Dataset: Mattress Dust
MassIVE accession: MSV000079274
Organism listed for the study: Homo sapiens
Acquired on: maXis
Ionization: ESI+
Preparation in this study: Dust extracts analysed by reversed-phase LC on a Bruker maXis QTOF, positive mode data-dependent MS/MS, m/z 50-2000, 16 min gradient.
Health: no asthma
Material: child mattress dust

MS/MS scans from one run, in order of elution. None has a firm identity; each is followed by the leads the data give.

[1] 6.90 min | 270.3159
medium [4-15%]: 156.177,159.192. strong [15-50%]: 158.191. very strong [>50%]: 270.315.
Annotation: [M]+ of C18H40N, probably Dimethyldioctylammonium, CCCCCCCC[N+](C)(C)CCCCCCCC. Confidence 0.83.
Possible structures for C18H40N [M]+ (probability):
  83% Dimethyldioctylammonium, CCCCCCCC[N+](C)(C)CCCCCCCC
  17% other
Assigned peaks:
  m/z 158.191 C10H24N+ loss of C8H16
  m/z 270.315 C18H40N+ precursor

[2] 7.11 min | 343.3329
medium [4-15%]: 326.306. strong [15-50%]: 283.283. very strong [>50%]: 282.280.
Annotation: Likely formula C20H42N2O2 ([M+H]+, ion C20H43N2O2+). Confidence 0.99.
Possible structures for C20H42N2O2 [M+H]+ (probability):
  30% N-[2-(2-hydroxyethylamino)ethyl]hexadecanamide, CCCCCCCCCCCCCCCC(=O)NCCNCCO
  9% CCCCCCCCCCCCCCCC(=O)N(CCN)CCO (in silico)
  61% other
Assigned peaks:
  m/z 282.280 C18H36NO+ loss of C2H7NO
  m/z 326.306 C20H40NO2+ loss of NH3

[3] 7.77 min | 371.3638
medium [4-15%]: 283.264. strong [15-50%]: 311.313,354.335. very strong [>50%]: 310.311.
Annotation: Likely formula C22H46N2O2 ([M+H]+, ion C22H47N2O2+). Confidence 0.99.
Possible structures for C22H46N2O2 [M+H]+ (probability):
  30% N-[2-(2-hydroxyethylamino)ethyl]octadecanamide, CCCCCCCCCCCCCCCCCC(=O)NCCNCCO
  3% N-(2-aminoethyl)-N-(2-hydroxyethyl)octadecanamide, CCCCCCCCCCCCCCCCCC(=O)N(CCN)CCO
  67% other
Assigned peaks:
  m/z 283.264 C18H35O2+ loss of C4H12N2
  m/z 310.311 C20H40NO+ loss of C2H7NO
  m/z 354.335 C22H44NO2+ loss of NH3

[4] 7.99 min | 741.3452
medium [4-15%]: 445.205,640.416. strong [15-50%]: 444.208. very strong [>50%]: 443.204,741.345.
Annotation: Candidate ion formulas, none certain: C38H54NaO13+ 0.14. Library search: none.

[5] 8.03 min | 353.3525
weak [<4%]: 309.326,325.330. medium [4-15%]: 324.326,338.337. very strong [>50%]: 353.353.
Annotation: Likely formula C22H44N2O ([M+H]+, ion C22H45N2O+). Confidence 0.78.
Possible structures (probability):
  43% 2-(2-heptadecyl-4,5-dihydroimidazol-1-yl)ethanol, CCCCCCCCCCCCCCCCCC1=NCCN1CCO as [M+H]+
  4% CCCCCCCCCCCCCCCC1=NCC[N+]1(CC)CCO as [M]+
  53% other
Assigned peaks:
  m/z 309.326 C20H41N2+ loss of C2H4O
  m/z 324.326 C21H42NO+ loss of CH3N
  m/z 353.353 C22H45N2O+ precursor

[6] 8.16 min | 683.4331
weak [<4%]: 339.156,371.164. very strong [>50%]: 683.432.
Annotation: Tentatively Dereplicator Identification - 26-deoxylaidlomycin, CCC(=O)OC(C(C)C(=O)O)C(C)C1OC2(CCC(C)(C3CCC(C)(C4OC(C5OC(C)(O)C(C)CC5C)CC4C)O3)O2)CC(O)C1C (C37H62O11, [M+H]+). This scan alone may not settle the call. Confidence 0.59.
Possible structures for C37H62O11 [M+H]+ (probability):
  59% Dereplicator Identification - 26-deoxylaidlomycin, CCC(=O)OC(C(C)C(=O)O)C(C)C1OC2(CCC(C)(C3CCC(C)(C4OC(C5OC(C)(O)C(C)CC5C)CC4C)O3)O2)CC(O)C1C
  3% CCC(=O)OC(C(C)C(=O)O)C(C)C1OC2(CCC1C)CCC(C)(C1CCC(C)(C3OC(C4OC(O)(CO)C(C)CC4C)CC3C)O1)O2 (in silico)
  38% other
Assigned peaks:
  m/z 339.156 C21H23O4+
  m/z 371.164 C25H23O3+
  m/z 683.432 C37H63O11+ precursor

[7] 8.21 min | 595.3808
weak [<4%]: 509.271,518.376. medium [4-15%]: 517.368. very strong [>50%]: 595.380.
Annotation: Tentative composition C33H55O9+. This scan alone may not settle the call.

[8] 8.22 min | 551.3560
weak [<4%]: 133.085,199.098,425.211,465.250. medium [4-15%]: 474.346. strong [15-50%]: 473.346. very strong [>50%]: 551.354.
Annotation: Tentative composition C29H52NaO8+.

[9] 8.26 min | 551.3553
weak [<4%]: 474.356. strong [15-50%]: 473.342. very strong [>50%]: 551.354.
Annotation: Composition C29H52NaO8+; not identified further. This scan alone may not settle the call.

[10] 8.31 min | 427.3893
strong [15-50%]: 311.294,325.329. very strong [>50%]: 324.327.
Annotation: Tentatively carboxymethyl-dimethyl-[3-(octadecanoylamino)propyl]azanium, CCCCCCCCCCCCCCCCCC(=O)NCCC[N+](C)(C)CC(=O)[O-] or a related isomer (C25H50N2O3, [M+H]+). Confidence 0.52.
Possible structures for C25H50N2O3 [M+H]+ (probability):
  52% carboxymethyl-dimethyl-[3-(octadecanoylamino)propyl]azanium, CCCCCCCCCCCCCCCCCC(=O)NCCC[N+](C)(C)CC(=O)[O-]
  48% other
Assigned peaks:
  m/z 311.294 C20H39O2+ loss of C5H12N2O
  m/z 324.327 C21H42NO+ loss of C4H9NO2

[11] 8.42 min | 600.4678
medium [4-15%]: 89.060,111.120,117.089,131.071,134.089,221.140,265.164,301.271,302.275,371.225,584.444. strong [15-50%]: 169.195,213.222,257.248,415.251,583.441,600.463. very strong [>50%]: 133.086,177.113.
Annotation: Tentatively Polidocanol, CCCCCCCCCCCCOCCOCCOCCOCCOCCOCCOCCOCCOCCO or a related isomer (C30H62O10, [M+NH4]+). Likely class: Organooxygen compounds. Confidence 0.58.
Possible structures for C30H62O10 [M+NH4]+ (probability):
  58% Polidocanol, CCCCCCCCCCCCOCCOCCOCCOCCOCCOCCOCCOCCOCCO
  42% other
Assigned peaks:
  m/z 89.060 C4H9O2+
  m/z 131.071 C6H11O3+
  m/z 133.086 C6H13O3+
  m/z 169.195 C12H25+
  m/z 177.113 C8H17O4+
  m/z 213.222 C14H29O+
  m/z 257.248 C16H33O2+
  m/z 265.164 C12H25O6+
  m/z 301.271 C18H37O3+
  m/z 371.225 C16H35O9+
  m/z 415.251 C18H39O10+ loss of C12H27N
  m/z 583.441 C30H63O10+ loss of NH3
  m/z 600.463 C30H66NO10+ precursor

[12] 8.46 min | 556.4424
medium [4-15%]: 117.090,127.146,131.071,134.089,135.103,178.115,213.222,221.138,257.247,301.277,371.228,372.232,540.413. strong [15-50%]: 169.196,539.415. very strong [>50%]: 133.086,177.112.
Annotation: Tentatively Octaethylene glycol monododecyl ether, CCCCCCCCCCCCOCCOCCOCCOCCOCCOCCOCCOCCO or a related isomer (C28H58O9, [M+NH4]+). Confidence 0.60.
Possible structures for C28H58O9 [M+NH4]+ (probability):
  60% Octaethylene glycol monododecyl ether, CCCCCCCCCCCCOCCOCCOCCOCCOCCOCCOCCOCCO
  40% other
Assigned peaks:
  m/z 117.090 C6H13O2+
  m/z 131.071 C6H11O3+
  m/z 133.086 C6H13O3+
  m/z 135.103 C6H15O3+
  m/z 169.196 C12H25+
  m/z 177.112 C8H17O4+
  m/z 213.222 C14H29O+
  m/z 221.138 C10H21O5+
  m/z 257.247 C16H33O2+
  m/z 371.228 C16H35O9+ loss of C12H27N
  m/z 539.415 C28H59O9+ loss of NH3
  m/z 540.413 C27H58NO9+ loss of CH4

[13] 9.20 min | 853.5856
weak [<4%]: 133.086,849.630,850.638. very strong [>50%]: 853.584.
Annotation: Composition C42H86NaO15+; not identified further. Another ion of the same compound would help confirm this.

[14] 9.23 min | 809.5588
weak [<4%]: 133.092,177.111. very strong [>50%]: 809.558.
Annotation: Composition C40H82NaO14+; not identified further. Another ion of the same compound would help confirm this.

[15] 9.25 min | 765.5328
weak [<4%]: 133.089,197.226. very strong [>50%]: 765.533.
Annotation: Tentative composition C38H78NaO13+. Another ion of the same compound would help confirm this.

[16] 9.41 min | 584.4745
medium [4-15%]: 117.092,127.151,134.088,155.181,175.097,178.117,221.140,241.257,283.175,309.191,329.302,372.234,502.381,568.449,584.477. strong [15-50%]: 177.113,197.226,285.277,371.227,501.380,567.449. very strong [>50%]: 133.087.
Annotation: Tentatively CCCCCCCCCCCCCCOCCOCCOCCOCCOCCOCCOCCOCCO or a related isomer (C30H62O9, [M+NH4]+). Confidence 0.51.
Possible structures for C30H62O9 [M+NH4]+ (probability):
  51% CCCCCCCCCCCCCCOCCOCCOCCOCCOCCOCCOCCOCCO
  49% other
Assigned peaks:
  m/z 117.092 C6H13O2+
  m/z 133.087 C6H13O3+
  m/z 155.181 C11H23+
  m/z 175.097 C8H15O4+
  m/z 177.113 C8H17O4+
  m/z 197.226 C14H29+
  m/z 221.140 C10H21O5+
  m/z 283.175 C12H27O7+
  m/z 285.277 C18H37O2+
  m/z 309.191 C14H29O7+
  m/z 371.227 C16H35O9+
  m/z 567.449 C30H63O9+ loss of NH3
  m/z 584.477 C30H66NO9+ precursor

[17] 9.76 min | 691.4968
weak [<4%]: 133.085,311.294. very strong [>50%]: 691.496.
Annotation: Likely formula C35H72O11 ([M+Na]+, ion C35H72NaO11+). This scan alone may not settle the call. Confidence 0.75.
Possible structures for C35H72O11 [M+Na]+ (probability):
  32% CCCCCCCCCCCCCCCOCCOCCOCCOCCOCCOCCOCCOCCOCCOCCO
  6% CCCCCCCCCCCCCOCCOCCOCCOCCOCCOCCOCCOCCOCCOCCOCC
  3% CCCCCCCCCCCCOCC(C)OCC(C)OCC(C)OCCOCCOCCOCCOCCOCCOCCO
  59% other
Assigned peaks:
  m/z 133.085 C6H13O3+
  m/z 311.294 C20H39O2+
  m/z 691.496 C35H72NaO11+ precursor

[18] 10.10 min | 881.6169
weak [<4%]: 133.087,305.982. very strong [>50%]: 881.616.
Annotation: Tentative composition C44H90NaO15+. Another ion of the same compound would help confirm this.

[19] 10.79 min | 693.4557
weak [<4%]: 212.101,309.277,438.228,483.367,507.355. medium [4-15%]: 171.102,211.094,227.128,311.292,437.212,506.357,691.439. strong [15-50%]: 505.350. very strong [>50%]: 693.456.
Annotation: Tentative composition C37H66NaO10+.
Assigned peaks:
  m/z 171.102 C9H15O3+
  m/z 211.094 C9H16NaO4+
  m/z 311.292 C20H39O2+
  m/z 437.212 C21H34NaO8+
  m/z 693.456 C37H66NaO10+ precursor

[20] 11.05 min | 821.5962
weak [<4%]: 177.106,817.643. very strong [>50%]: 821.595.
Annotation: Tentative composition C42H86NaO13+. This scan alone may not settle the call.

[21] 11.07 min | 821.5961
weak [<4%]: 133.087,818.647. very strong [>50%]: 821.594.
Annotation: Likely formula C42H86O13 ([M+Na]+, ion C42H86NaO13+). This scan alone may not settle the call. Confidence 0.75.
Possible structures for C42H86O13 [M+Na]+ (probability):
  34% CCCCCCCCCCCCCCCCCCOCCOCCOCCOCCOCCOCCOCCOCCOCCOCCOCCOCCO
  7% CCCCCCCCCCCCOCC(C)OCC(C)OCC(C)OCC(C)OCC(C)OCC(C)OCCOCCOCCOCCOCCOCCO
  59% other
Assigned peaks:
  m/z 133.087 C6H13O3+
  m/z 821.594 C42H86NaO13+ precursor

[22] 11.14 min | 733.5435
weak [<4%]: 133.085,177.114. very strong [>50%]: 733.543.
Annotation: Likely formula C38H78O11 ([M+Na]+, ion C38H78NaO11+). This scan alone may not settle the call. Confidence 0.76.
Possible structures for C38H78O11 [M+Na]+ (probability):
  38% CCCCCCCCCCCCCCCCCCOCCOCCOCCOCCOCCOCCOCCOCCOCCOCCO
  4% CCCCCCCCCCCCOCC(C)OCC(C)OCC(C)OCC(C)OCC(C)OCC(C)OCCOCCOCCOCCO
  3% CCCCCCCCCCCCCOCC(C)OCC(C)OCC(C)OCC(C)OCC(C)OCCOCCOCCOCCOCCO
  55% other
